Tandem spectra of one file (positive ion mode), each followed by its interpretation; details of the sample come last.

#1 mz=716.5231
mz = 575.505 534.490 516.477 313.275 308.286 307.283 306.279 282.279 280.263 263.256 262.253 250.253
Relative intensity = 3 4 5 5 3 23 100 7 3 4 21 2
label = - - [C34H62NO2+] [C19H37O3+] - - [C20H36NO+] [C18H36NO+] - - [C18H32N+] -
What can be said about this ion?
Tentatively LNAPE 16:0/N-18:2, CCCCCC=CCC=CCCCCCCCC(=O)NCCOP(=O)(O)OCC(O)COC(=O)CCCCCCCCCCCCCCC or a related isomer (C39H74NO8P, [M+H]+). Class: Glycerophospholipids. Estimated probability 0.67. It comes off at 10.0 min.
Structure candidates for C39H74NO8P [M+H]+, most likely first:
LNAPE 16:0/N-18:2, CCCCCC=CCC=CCCCCCCCC(=O)NCCOP(=O)(O)OCC(O)COC(=O)CCCCCCCCCCCCCCC, p=0.67
CCCCCC=CCC=CCCCCCCCC(=O)NCCOP(=O)(O)OCC(COCCCCCCCCCCCCCC)OC(C)=O, p=0.08
CCCCCC=CCC=CCCCCCCCC(=O)NCCOP(=O)(O)OCC(COCCCCCCCCCCC(C)C)OC(=O)CC, p=0.04
none of these, p=0.21

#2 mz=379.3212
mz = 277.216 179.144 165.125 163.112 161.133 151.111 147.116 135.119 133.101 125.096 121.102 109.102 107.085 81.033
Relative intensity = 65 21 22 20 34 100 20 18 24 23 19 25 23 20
label = [C18H29O2+ loss of C6H14O] [C12H19O+] - [C11H15O+] [C12H17+] - - - [C10H13+] [C8H13O+] [C9H13+] [C8H13+] [C8H11+] [C5H5O+]
What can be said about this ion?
Ion formula C24H43O3+; adduct and structure open. Estimated probability 0.99. It comes off at 9.6 min.

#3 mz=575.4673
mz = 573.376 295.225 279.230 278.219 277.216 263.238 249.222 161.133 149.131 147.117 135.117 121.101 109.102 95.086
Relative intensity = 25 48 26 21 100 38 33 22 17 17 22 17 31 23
label = - - - - [C18H29O2+] [C18H31O+] [C17H29O+] [C12H17+] - [C11H15+] [C10H15+] [C9H13+] [C8H13+] [C7H11+]
What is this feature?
Tentative composition C36H63O5+. This spectrum alone may not be enough to confirm it. Estimated probability 0.56. It comes off at 9.4 min.

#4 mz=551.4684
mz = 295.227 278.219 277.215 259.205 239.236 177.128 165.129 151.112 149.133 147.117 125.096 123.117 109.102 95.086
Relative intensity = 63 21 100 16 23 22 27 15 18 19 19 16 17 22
label = [C18H31O3+] - - [C18H27O+] - [C12H17O+] [C11H17O+] [C10H15O+] [C11H17+] [C11H15+] [C8H13O+] [C9H15+] [C8H13+] [C7H11+]
Annotation?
Tentative composition C34H63O5+. Estimated probability 0.71. It comes off at 9.8 min.

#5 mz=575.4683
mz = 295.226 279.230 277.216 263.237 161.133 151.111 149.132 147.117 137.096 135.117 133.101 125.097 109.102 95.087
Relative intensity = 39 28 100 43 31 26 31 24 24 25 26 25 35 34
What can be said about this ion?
By mass alone: 161.133 C12H17+, 149.132 C11H17+, 147.117 C11H15+, 135.117 C10H15+, 133.101 C10H13+, 125.097 C8H13O+. Formula: undetermined. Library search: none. It comes off at 9.4 min.

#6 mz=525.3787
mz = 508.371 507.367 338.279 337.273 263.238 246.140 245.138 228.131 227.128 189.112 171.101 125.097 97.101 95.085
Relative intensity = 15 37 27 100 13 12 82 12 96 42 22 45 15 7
label = - - - - [C18H31O+] - [C12H21O5+] - [C12H19O4+] [C9H17O4+] [C9H15O3+] [C8H13O+] [C7H13+] [C7H11+]
Which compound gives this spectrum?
Ion formula C30H53O7+; adduct and structure open. Estimated probability 0.96. It comes off at 8.8 min.

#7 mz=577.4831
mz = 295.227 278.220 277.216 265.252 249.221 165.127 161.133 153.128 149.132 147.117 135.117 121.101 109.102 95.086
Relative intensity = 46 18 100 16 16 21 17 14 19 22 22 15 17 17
label = [C18H31O3+] - [C18H29O2+] - [C17H29O+] [C11H17O+] [C12H17+] [C10H17O+] [C11H17+] [C11H15+] [C10H15+] [C9H13+] [C8H13+] [C7H11+]
Identity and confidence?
Tentative composition C36H65O5+. A better scan would help confirm this. Estimated probability 0.87. It comes off at 9.9 min.

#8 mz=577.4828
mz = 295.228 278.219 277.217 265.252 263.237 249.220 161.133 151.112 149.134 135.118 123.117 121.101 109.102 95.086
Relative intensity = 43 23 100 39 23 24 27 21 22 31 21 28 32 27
label = [C18H31O3+] - [C18H29O2+] [C18H33O+] - - [C12H17+] [C10H15O+] - [C10H15+] [C9H15+] [C9H13+] [C8H13+] [C7H11+]
Identity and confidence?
Tentative composition C36H65O5+. Estimated probability 0.63. It comes off at 9.8 min.

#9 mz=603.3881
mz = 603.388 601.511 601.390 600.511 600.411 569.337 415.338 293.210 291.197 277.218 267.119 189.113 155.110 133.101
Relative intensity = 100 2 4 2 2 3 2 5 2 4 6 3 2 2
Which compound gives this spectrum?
By mass alone: 133.101 C10H13+. Formula: undetermined. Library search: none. It comes off at 8.8 min.

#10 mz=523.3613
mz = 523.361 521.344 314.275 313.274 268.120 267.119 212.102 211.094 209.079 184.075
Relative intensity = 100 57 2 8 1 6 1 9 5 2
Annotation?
Ion formula C28H52NaO7+; adduct and structure open. It comes off at 9.1 min.

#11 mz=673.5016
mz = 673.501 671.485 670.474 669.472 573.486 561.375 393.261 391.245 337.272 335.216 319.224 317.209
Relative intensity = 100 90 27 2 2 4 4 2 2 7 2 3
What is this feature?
Tentative composition C39H70NaO7+. A better scan would help confirm this. It comes off at 9.9 min.

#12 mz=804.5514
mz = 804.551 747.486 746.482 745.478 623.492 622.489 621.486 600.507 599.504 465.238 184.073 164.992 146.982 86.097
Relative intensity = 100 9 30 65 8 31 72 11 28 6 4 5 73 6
label = [C44H80NNaO8P+ (precursor)] - - [C41H71NaO8P+ loss of C3H9N] - - - - - [C23H39NaO6P+] - [C2H7NaO5P+] [C2H5NaO4P+] [C5H12N+]
Identity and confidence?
Likely formula C44H80NO8P ([M+Na]+, ion C44H80NNaO8P+). Class: Glycerophospholipids. Estimated probability 0.81. It comes off at 9.0 min.

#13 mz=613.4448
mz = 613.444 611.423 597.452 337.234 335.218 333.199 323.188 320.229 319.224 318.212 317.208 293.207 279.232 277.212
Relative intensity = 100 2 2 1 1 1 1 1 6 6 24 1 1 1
label = [C36H62NaO6+ (precursor)] - - - - - - - - - [C18H30NaO3+] - [C18H31O2+] -
What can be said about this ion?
Tentative composition C36H62NaO6+. Estimated probability 0.74. It comes off at 9.3 min.

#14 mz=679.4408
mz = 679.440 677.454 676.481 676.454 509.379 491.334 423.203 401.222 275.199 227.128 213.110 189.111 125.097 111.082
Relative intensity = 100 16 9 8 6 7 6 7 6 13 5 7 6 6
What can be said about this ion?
Ion formula C36H64NaO10+; adduct and structure open. This ion alone may not settle the call. It comes off at 9.5 min.

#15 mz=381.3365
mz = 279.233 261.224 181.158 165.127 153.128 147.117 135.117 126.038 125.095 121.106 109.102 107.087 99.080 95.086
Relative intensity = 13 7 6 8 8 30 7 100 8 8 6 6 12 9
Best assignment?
By mass alone: 153.128 C10H17O+, 147.117 C11H15+, 99.080 C6H11O+, 95.086 C7H11+. Formula: undetermined. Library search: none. It comes off at 10.0 min.

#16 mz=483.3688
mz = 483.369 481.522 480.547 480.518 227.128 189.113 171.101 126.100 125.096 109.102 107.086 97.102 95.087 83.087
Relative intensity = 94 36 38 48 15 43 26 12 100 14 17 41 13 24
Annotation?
By mass alone: 125.096 C8H13O+, 107.086 C8H11+. Formula: undetermined. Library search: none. It comes off at 9.1 min.

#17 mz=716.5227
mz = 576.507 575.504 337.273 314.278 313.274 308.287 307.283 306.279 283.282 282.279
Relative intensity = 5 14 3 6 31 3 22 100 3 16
label = - [C37H67O4+ loss of C2H8NO4P] - - [C19H37O3+] - - [C20H36NO+] - [C18H36NO+]
What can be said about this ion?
Tentatively LNAPE 16:0/N-18:2, CCCCCC=CCC=CCCCCCCCC(=O)NCCOP(=O)(O)OCC(O)COC(=O)CCCCCCCCCCCCCCC or a related isomer (C39H74NO8P, [M+H]+). Class: Glycerophospholipids. Estimated probability 0.68. It comes off at 9.8 min.
Structure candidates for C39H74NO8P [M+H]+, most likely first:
LNAPE 16:0/N-18:2, CCCCCC=CCC=CCCCCCCCC(=O)NCCOP(=O)(O)OCC(O)COC(=O)CCCCCCCCCCCCCCC, p=0.68
CCCCCC=CCC=CCCCCCCCC(=O)NCCOP(=O)(O)OCC(COCCCCCCCCCCCCCC)OC(C)=O, p=0.08
CCCCCC=CCC=CCCCCCCCC(=O)NCCOP(=O)(O)OCC(COCCCCCCCCCCC(C)C)OC(=O)CC, p=0.04
none of these, p=0.20

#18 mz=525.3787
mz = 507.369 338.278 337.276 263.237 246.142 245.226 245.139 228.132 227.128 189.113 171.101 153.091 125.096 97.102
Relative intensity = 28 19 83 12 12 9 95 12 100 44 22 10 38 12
label = [C30H51O6+ loss of H2O] - [C21H37O3+ loss of C9H16O4] [C18H31O+] - - [C12H21O5+] - [C12H19O4+] [C9H17O4+] [C9H15O3+] [C9H13O2+] [C8H13O+] [C7H13+]
Identity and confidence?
Tentative composition C30H53O7+. It comes off at 8.8 min.

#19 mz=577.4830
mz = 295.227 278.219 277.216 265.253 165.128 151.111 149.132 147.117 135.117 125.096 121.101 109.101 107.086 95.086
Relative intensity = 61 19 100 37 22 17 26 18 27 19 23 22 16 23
label = [C18H31O3+] - - [C18H33O+] [C11H17O+] - [C11H17+] [C11H15+] [C10H15+] [C8H13O+] [C9H13+] [C8H13+] [C8H11+] [C7H11+]
Which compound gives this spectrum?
Tentative composition C36H65O5+. Estimated probability 0.63. It comes off at 9.9 min.

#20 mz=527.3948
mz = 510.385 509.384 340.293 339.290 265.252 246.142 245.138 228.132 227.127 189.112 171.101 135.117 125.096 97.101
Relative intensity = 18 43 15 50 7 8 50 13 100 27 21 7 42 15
label = - [C30H53O6+ loss of H2O] - [C21H39O3+ loss of C9H16O4] - - - - [C12H19O4+] [C9H17O4+] [C9H15O3+] [C10H15+] [C8H13O+] [C7H13+]
Annotation?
Tentative composition C30H55O7+. It comes off at 9.2 min.

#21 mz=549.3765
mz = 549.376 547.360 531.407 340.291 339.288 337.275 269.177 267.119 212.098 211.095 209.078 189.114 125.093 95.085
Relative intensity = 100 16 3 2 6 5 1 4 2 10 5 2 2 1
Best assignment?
Tentative composition C30H54NaO7+. It comes off at 9.2 min.

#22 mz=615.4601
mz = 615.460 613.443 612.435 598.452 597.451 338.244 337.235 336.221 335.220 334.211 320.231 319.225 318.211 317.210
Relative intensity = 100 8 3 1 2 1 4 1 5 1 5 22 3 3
label = [C36H64NaO6+ (precursor)] - - - [C36H62NaO5+ loss of H2O] - [C18H34NaO4+] - [C18H32NaO4+] - - [C18H32NaO3+] - [C18H30NaO3+]
Annotation?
Tentative composition C36H64NaO6+. Estimated probability 0.84. It comes off at 9.6 min.

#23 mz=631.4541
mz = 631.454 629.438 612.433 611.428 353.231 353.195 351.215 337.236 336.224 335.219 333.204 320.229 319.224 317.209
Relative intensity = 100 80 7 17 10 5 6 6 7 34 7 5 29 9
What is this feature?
Ion formula C36H64NaO7+; adduct and structure open. A better scan would help confirm this. It comes off at 8.9 min.

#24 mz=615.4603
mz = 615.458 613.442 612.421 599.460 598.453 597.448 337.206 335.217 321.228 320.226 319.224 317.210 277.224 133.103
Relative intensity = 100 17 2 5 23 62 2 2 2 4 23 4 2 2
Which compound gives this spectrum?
Tentative composition C36H64NaO6+. This spectrum alone may not be enough to confirm it. It comes off at 9.2 min.

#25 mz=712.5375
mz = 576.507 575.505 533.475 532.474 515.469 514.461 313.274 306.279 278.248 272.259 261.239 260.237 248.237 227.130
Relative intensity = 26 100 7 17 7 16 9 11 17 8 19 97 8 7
label = - [C37H67O4+ loss of C3H7NO5] - [C34H62NO3+ loss of C6H12O6] [C31H63O5+ loss of C9H11NO4] - [C19H37O3+] [C20H36NO+] [C18H32NO+] [C16H34NO2+] - [C18H30N+] [C17H30N+] -
Identity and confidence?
A weak lead: HexCer 34:3;O3, C40H73NO9, [M+H]+. Estimated probability 0.68. It comes off at 9.6 min.

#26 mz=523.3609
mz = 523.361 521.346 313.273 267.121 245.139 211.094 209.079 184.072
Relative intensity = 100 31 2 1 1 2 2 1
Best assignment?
Tentative composition C28H52NaO7+. It comes off at 9.1 min.

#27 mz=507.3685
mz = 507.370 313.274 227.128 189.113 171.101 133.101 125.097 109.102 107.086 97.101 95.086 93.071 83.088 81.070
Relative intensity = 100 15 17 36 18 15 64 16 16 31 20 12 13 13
label = [C30H51O6+ (precursor)] [C19H37O3+ loss of C11H14O3] [C12H19O4+] [C9H17O4+] [C9H15O3+] [C10H13+] [C8H13O+] [C8H13+] [C8H11+] [C7H13+] [C7H11+] - - [C6H9+]
Best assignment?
Tentative composition C30H51O6+. It comes off at 8.9 min.

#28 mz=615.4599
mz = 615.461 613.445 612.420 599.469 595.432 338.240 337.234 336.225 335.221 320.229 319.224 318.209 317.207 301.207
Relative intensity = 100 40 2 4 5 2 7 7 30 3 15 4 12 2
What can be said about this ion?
Tentative composition C36H64NaO6+. A better scan would help confirm this. It comes off at 9.5 min.

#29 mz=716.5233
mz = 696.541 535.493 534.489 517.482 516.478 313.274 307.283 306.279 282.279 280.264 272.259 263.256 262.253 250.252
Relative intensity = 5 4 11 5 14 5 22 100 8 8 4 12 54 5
label = - - [C34H64NO3+ loss of C5H11O5P] - [C34H62NO2+] [C19H37O3+] - [C20H36NO+] - [C18H34NO+] - - [C18H32N+] -
Best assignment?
Ion formula C39H75NO8P+; adduct and structure open. Class: Glycerophospholipids. A better scan would help confirm this. Estimated probability 0.91. It comes off at 10.0 min.

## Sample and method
Source given for the study: food metagenome
MS platform: maXis
Preparation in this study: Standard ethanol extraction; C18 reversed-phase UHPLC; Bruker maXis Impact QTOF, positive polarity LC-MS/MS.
Material: poppy seed
Method: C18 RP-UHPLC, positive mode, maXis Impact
Extract: ethanol
Title: GFOP - Food - Plate11 grain nut
Keywords: Global FoodOmics, GFOP, food, grain, nut, metabolome
Accession: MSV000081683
